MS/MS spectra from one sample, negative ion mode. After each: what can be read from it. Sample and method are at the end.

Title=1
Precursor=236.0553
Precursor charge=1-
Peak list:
[192.0652,999] "C10H10NO3- loss of CO2";
[236.0546,345] "C11H10NO5- (precursor)";
[192.0452,33]
Interpretation: Ion C11H10NO5-, likely [M-H]- of C11H11NO5; structure open. RT 5.4 min. CE 30.

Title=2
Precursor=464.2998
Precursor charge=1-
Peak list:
[464.2995,999] "C26H42NO6- (precursor)";
[74.0231,433] "C2H4NO2-";
[204.0842,44] "C8H14NO5-";
[203.0826,43] "C16H11-";
[420.3064,18] "C25H42NO4- loss of CO2";
[78.9577,14]
Interpretation: Ion C26H42NO6-, likely [M-H]- of C26H43NO6; structure open. Likely class: Steroids and steroid derivatives. RT 5.6 min. CE 30.
Possible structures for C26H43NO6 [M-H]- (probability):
CC(CCC(=O)NCC(=O)O)C1CCC2C3CC(O)C4CC(O)CCC4(C)C3CC(O)C12C: 0.04
CC(CCC(=O)NCC(=O)O)C1CCC2C3(O)CCC4CC(O)CCC4(C)C3CC(O)C12C: 0.03
CC(CC(O)C(=O)NCC(=O)O)C1CCC2C3C(O)CC4CC(O)CCC4(C)C3CCC12C (in silico): 0.03
not listed: 0.90

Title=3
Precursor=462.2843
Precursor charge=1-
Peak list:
[462.2842,999] "C26H40NO6- (precursor)";
[74.0232,446] "C2H4NO2-";
[78.9576,18]
Interpretation: Tentative composition C26H40NO6-. RT 5.7 min. CE 30.
Possible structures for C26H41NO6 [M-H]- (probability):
7-oxo-glycodeoxycholate, CC(CCC(=O)NCC(=O)O)C1CCC2C3C(=O)CC4CC(O)CCC4(C)C3CC(O)C12C: 0.30
not listed: 0.70

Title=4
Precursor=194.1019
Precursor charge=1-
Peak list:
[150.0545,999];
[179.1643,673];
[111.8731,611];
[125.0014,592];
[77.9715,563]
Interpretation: Tentative composition C7H16NO5-. Much of the strong signal is not assigned to this ion. RT 5.3 min. CE 30.

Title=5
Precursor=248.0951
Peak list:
[119.0520,999] "C5H11OS-";
[184.0001,70]
Interpretation: Ion C10H18NO4S-, likely [M-H]- of C10H19NO4S; structure open. Likely class: Carboxylic acids and derivatives. RT 5.6 min. CE 30.

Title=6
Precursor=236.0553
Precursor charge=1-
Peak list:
[192.0650,999] "C10H10NO3- loss of CO2";
[236.0554,401] "C11H10NO5- (precursor)";
[122.0237,32]
Interpretation: Ion C11H10NO5-, likely [M-H]- of C11H11NO5; structure open. RT 5.3 min. CE 30.

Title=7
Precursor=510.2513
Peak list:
[510.2506,999] "C26H40NO7S- (precursor)";
[430.2944,303] "C26H40NO4- loss of SO3";
[96.9584,291] "HO4S- hydrogen sulfate";
[74.0232,111] "C2H4NO2- glycinate";
[200.8537,14]
Interpretation: [M-H]- of C26H41NO7S, probably CC(CCC(=O)NCC(=O)O)C1CCC2C3CC=C4CC(OS(=O)(=O)O)CCC4(C)C3CCC12C. Likely class: Steroids and steroid derivatives. RT 5.3 min. CE 30.
Possible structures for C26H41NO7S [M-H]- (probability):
CC(CCC(=O)NCC(=O)O)C1CCC2C3CC=C4CC(OS(=O)(=O)O)CCC4(C)C3CCC12C: 0.75
not listed: 0.25

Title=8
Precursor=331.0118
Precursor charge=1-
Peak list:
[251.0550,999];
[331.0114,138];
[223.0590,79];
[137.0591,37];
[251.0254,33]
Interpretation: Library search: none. Formula candidates: C12H11O9S- (score 0.44, explains 78%). Losses from the precursor: SO3 to 251.0550. RT 5.6 min. CE 30.

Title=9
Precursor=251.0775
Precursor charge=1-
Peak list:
[135.0296,999] "C5H3N4O-";
[251.0778,975] "C10H11N4O4- (precursor)";
[161.0454,104] "C7H5N4O- loss of C3H6O3";
[78.9728,35]
Interpretation: [M-H]- of C10H12N4O4, probably Deoxyinosine, O=c1[nH]cnc2c1ncn2C1CC(O)C(CO)O1. Likely class: Purine nucleosides. RT 5.5 min. CE 30.
Possible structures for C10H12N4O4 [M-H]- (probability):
Deoxyinosine, O=c1[nH]cnc2c1ncn2C1CC(O)C(CO)O1: 0.77
not listed: 0.23

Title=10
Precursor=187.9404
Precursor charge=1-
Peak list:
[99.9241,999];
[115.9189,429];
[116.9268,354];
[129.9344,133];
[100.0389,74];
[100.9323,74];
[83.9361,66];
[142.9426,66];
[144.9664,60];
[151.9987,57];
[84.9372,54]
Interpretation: Likely inorganic or metal-containing ion. RT 5.1 min. CE 30.

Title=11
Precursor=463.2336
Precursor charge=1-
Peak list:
[203.0813,999] "C11H11N2O2-";
[463.2303,967] "C26H31N4O4- (precursor)";
[74.0230,502] "C2H4NO2-";
[197.0997,360];
[334.1774,280] "C22H24NO2-";
[167.0814,272] "C8H11N2O2-";
[259.1447,183];
[116.0491,93] "C8H6N-";
[198.1236,89] "C9H16N3O2-";
[276.1711,85];
[304.2014,69];
[159.0908,62] "C10H11N2-";
[419.2487,58];
[272.1769,52];
[129.1022,48] "C6H13N2O-";
[327.1833,46] "C23H23N2-";
[248.9876,45];
[290.1904,42] "C21H24N-"
Interpretation: Tentatively CC(C)CC(NC(=O)C(N)Cc1ccccc1)C(=O)NC(Cc1c[nH]c2ccccc12)C(=O)O or a related isomer (C26H32N4O4, [M-H]-). RT 5.6 min. CE 30.
Possible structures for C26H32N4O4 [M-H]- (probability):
CC(C)CC(NC(=O)C(N)Cc1ccccc1)C(=O)NC(Cc1c[nH]c2ccccc12)C(=O)O: 0.06
CCC(C)C(NC(=O)C(N)Cc1ccccc1)C(=O)NC(Cc1c[nH]c2ccccc12)C(=O)O: 0.06
not listed: 0.88

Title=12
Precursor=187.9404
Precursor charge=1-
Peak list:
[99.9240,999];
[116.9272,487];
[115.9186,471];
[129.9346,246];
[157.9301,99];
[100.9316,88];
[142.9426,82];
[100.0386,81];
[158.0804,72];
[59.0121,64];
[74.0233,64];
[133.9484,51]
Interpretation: Likely inorganic or metal-containing ion. RT 5.2 min. CE 30.

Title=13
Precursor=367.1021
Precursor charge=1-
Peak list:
[193.0494,999] "C10H9O4-";
[134.0359,118];
[164.0462,64];
[341.3949,57];
[109.1383,56];
[69.9528,48];
[60.0819,47]
Interpretation: [M-H]- of C17H20O9; best candidate, uncertain: 3-O-Feruloylquinic acid, COc1cc(C=CC(=O)OC2CC(O)(C(=O)O)CC(O)C2O)ccc1O. RT 5.5 min. CE 30.
Possible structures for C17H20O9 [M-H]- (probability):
3-O-Feruloylquinic acid, COc1cc(C=CC(=O)OC2CC(O)(C(=O)O)CC(O)C2O)ccc1O: 0.56
COc1ccc(C=CC(=O)OC2CC(O)(C(=O)O)CC(O)C2O)cc1O: 0.12
not listed: 0.32

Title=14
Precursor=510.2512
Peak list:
[510.2506,999] "C26H40NO7S- (precursor)";
[96.9585,401] "HO4S- hydrogen sulfate";
[430.2949,284] "C26H40NO4- loss of SO3";
[74.0231,140] "C2H4NO2- glycinate";
[197.2361,64];
[304.2103,17] "C15H30NO5-"
Interpretation: [M-H]- of C26H41NO7S, probably CC(CCC(=O)NCC(=O)O)C1CCC2C3CC=C4CC(OS(=O)(=O)O)CCC4(C)C3CCC12C. Likely class: Steroids and steroid derivatives. RT 5.3 min. CE 30.
Possible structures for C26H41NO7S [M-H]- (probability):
CC(CCC(=O)NCC(=O)O)C1CCC2C3CC=C4CC(OS(=O)(=O)O)CCC4(C)C3CCC12C: 0.74
not listed: 0.26

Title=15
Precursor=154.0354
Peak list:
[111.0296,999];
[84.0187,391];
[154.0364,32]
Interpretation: Tentative composition C4H4N5O2-. RT 5.6 min. CE 30.
Possible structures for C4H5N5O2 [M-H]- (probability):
2,4-diamino-5-nitroso-1H-pyrimidin-6-one, Nc1nc(N)c(N=O)c(=O)[nH]1: 0.28
not listed: 0.72

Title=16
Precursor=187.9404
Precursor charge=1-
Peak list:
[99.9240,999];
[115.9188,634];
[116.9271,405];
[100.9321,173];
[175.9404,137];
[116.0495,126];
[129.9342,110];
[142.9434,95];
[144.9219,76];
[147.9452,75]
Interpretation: Likely inorganic or metal-containing ion. RT 5.6 min. CE 30.

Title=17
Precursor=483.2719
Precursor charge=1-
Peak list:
[255.2318,999] "C16H31O2-";
[483.2714,288] "C22H44O9P- (precursor)";
[152.9942,203] "C3H6O5P-";
[227.0313,59]
Interpretation: A weak lead: LPG 16:0, C22H45O9P, [M-H]-. RT 5.5 min. CE 30.

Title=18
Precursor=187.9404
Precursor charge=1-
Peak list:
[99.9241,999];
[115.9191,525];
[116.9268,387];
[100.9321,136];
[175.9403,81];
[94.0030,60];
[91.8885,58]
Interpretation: Likely inorganic or metal-containing ion. RT 5.7 min. CE 30.

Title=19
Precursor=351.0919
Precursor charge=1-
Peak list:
[305.0869,999] "C12H17O9- loss of CH2O2";
[215.0549,200] "C9H11O6-";
[201.1721,64];
[157.0492,62] "C7H9O4-";
[173.0447,54] "C7H9O5-";
[305.1257,52];
[132.0648,38];
[94.0895,34];
[282.7408,33];
[111.0432,33];
[137.0233,32];
[80.9967,32]
Interpretation: Tentative composition C13H19O11-. RT 5.4 min. CE 30.

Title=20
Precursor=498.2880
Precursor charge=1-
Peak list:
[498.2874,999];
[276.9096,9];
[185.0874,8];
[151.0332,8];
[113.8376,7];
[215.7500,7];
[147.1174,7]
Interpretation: Tentative composition C26H44NO6S-. This scan alone may not settle the call. RT 5.4 min. CE 30.

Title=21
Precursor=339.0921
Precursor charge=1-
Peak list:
[293.0865,999] "C11H17O9- loss of CH2O2";
[161.0443,352] "C6H9O5-";
[59.0122,98] "C2H3O2-";
[71.0122,70] "C3H3O2-";
[89.0229,68] "C3H5O3-";
[305.7239,50]
Interpretation: Tentative composition C12H19O11-. RT 5.6 min. CE 30.

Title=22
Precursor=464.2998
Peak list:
[464.3001,999] "C26H42NO6- (precursor)";
[74.0231,284] "C2H4NO2-";
[203.0818,78];
[420.3119,50];
[58.0282,23] "C2H4NO-";
[204.0836,23];
[420.1912,23];
[343.2611,23] "C23H35O2-";
[167.0814,21];
[361.2737,20] "C23H37O3-";
[78.9576,14];
[341.2444,14] "C23H33O2-";
[75.8913,12];
[201.0203,12];
[356.0676,12];
[152.9220,11];
[68.9885,10]
Interpretation: Ion C26H42NO6-, likely [M-H]- of C26H43NO6; structure open. Likely class: Steroids and steroid derivatives. RT 5.6 min. CE 30.
Possible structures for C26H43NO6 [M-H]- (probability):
CC(CCC(=O)NCC(=O)O)C1CCC2C3CC(O)C4CC(O)CCC4(C)C3CC(O)C12C: 0.04
CC(CCC(=O)NCC(=O)O)C1CCC2C3(O)CCC4CC(O)CCC4(C)C3CC(O)C12C: 0.03
CC(CC(O)C(=O)NCC(=O)O)C1CCC2C3C(O)CC4CC(O)CCC4(C)C3CCC12C (in silico): 0.03
not listed: 0.90

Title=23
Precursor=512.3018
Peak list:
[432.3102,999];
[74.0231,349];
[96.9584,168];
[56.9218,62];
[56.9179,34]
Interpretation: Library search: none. Formula candidates: C27H46NO6S- (score 0.73, explains 72%). If right, neutral C27H47NO6S, [M-H]-. If C27H46NO6S-: main product ions: 96.9584 HO4S-, 74.0231 C2H4NO2-. The spectrum may be mixed. RT 5.4 min. CE 30.

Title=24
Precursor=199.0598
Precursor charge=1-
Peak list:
[199.0594,999] "C9H11O5- (precursor)";
[99.0435,664] "C5H7O2-";
[139.0385,552] "C7H7O3- loss of C2H4O2";
[181.0486,260] "C9H9O4- loss of H2O";
[87.0069,258] "C3H3O3-";
[59.0122,214] "C2H3O2-";
[127.0384,120] "C6H7O3- loss of C3H4O2";
[137.0593,104] "C8H9O2- loss of CH2O3";
[125.0228,102] "C6H5O3- loss of C3H6O2";
[73.0279,100] "C3H5O2-";
[55.0172,99] "C3H3O-";
[113.0592,79] "C6H9O2- loss of C3H2O3";
[95.0489,69] "C6H7O-";
[155.0339,65] "C7H7O4- loss of C2H4O";
[155.0702,64] "C8H11O3- loss of CO2";
[112.9540,59];
[85.0275,58] "C4H5O2-"
Interpretation: Tentative composition C9H11O5-. The call may need more than this one scan. RT 5.2 min. CE 30.

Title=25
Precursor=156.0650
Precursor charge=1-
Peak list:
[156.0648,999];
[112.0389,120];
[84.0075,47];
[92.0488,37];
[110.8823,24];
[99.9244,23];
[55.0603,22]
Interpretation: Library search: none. Formula candidates: C7H10NO3- (score 0.70, explains 62%). If right, neutral C7H11NO3, [M-H]-. If C7H10NO3-: main product ions: 112.0389 C5H6NO2-, 92.0488 C6H6N-, 84.0075 C3H2NO2-. Losses from the precursor: CH2O2 + H2O to 92.0488. RT 5.3 min. CE 30.

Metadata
Species: Homo sapiens
Instrument: Thermo Q Exactive Plus Orbitrap
Study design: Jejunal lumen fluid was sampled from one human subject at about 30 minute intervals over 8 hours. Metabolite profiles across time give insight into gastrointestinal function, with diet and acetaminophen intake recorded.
Method: HILIC, negative mode
Time: time point 13
Material: jejunum lumen supernatant
Run details: factor: Time point 13
Study: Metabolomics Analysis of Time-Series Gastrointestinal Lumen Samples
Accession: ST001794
